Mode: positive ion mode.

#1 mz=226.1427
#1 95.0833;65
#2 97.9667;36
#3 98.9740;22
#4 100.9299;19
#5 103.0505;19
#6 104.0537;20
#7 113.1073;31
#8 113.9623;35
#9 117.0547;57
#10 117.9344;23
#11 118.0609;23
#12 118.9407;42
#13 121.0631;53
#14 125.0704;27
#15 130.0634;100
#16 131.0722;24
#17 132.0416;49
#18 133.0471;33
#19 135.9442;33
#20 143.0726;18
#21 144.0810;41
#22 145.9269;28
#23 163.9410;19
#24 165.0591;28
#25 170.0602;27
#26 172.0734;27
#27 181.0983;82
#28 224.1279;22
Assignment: C12H20NO3+; most likely C12H19NO3 as [M+H]+. No structure assigned. Some main peaks are unassigned, so the spectrum may be mixed. RT 1.7 min.

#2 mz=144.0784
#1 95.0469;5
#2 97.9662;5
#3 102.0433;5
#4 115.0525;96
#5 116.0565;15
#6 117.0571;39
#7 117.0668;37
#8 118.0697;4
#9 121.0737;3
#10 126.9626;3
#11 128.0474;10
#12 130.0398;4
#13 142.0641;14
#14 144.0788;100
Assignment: Ion formula C10H10N+; adduct and structure open. Likely class: Indoles and derivatives. A better scan would help confirm this. RT 1.8 min.
Annotated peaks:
  115.0525 C9H7+ (CH3N lost)
  128.0474 C9H6N+ (CH4 lost)
  144.0788 C10H10N+ (precursor)

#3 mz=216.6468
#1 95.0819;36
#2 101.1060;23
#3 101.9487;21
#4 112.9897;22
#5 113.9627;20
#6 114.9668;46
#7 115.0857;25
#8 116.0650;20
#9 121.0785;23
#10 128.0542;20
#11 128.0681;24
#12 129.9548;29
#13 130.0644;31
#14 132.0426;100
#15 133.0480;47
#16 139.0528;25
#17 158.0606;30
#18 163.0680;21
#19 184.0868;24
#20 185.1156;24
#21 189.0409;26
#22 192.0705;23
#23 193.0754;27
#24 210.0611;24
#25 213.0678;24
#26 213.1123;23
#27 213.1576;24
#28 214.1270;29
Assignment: Unassigned. RT 3.4 min.

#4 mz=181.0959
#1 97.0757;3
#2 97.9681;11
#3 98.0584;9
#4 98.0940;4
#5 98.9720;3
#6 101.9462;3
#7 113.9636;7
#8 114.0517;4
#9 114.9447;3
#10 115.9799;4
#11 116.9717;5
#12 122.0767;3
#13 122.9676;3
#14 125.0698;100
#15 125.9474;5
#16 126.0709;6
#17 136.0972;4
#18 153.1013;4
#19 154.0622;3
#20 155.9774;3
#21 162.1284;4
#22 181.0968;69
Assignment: Tentative composition C9H13N2O2+. A better scan would help confirm this. RT 3.4 min.
Annotated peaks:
  98.0584 C5H8NO+ (C4H5NO lost)
  98.0940 C6H12N+ (C3HNO2 lost)
  125.0698 C6H9N2O+ (C3H4O lost)
  181.0968 C9H13N2O2+ (precursor)

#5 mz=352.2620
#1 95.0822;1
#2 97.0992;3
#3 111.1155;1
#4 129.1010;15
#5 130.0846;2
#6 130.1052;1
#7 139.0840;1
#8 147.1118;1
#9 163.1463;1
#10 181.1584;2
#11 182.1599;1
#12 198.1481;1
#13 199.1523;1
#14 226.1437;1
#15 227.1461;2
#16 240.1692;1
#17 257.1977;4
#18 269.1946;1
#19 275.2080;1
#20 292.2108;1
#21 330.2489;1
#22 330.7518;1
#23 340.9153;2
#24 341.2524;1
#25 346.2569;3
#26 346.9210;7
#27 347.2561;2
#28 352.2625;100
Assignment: By mass alone: 111.1155 C8H15+, 97.0992 C7H13+. RT 3.5 min.

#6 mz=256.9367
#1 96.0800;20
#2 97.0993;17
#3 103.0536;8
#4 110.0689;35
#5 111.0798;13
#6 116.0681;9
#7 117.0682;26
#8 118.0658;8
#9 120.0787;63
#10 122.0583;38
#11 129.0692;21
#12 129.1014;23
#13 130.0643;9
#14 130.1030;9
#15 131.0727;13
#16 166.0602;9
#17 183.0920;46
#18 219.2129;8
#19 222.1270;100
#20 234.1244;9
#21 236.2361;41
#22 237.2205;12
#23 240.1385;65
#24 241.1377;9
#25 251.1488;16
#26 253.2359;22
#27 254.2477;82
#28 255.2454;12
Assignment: No annotation. RT 3.9 min.

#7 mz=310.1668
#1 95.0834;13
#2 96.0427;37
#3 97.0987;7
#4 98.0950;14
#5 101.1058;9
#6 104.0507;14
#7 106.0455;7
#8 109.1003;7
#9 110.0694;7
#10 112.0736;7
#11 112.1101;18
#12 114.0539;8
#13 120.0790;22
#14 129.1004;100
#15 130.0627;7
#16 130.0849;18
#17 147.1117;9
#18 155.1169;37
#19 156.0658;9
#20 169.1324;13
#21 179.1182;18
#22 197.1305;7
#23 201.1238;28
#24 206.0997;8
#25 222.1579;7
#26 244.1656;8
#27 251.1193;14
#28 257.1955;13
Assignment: By mass alone: 112.1101 C7H14N+, 101.1058 C5H13N2+, 98.0950 C6H12N+, 97.0987 C7H13+. RT 4.2 min.

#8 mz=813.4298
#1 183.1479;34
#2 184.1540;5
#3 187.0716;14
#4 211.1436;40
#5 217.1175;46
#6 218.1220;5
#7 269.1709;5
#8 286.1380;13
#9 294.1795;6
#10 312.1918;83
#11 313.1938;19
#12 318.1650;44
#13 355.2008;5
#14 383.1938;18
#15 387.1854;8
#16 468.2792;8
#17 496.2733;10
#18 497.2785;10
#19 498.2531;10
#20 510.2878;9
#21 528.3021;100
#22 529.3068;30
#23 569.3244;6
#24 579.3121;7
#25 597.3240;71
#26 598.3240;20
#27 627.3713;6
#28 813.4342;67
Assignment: C36H61N8O13+; most likely C36H60N8O13 as [M+H]+. No structure assigned. RT 4.3 min.
Annotated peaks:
  183.1479 C10H19N2O+
  211.1436 C11H19N2O2+
  813.4342 C36H61N8O13+ (precursor)

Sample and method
Source: Xenorhabdus
Acquired on: impact
Preparation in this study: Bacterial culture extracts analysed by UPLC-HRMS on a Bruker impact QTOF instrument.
Title: Xenorhabdus Photorhabdus GoetheUni
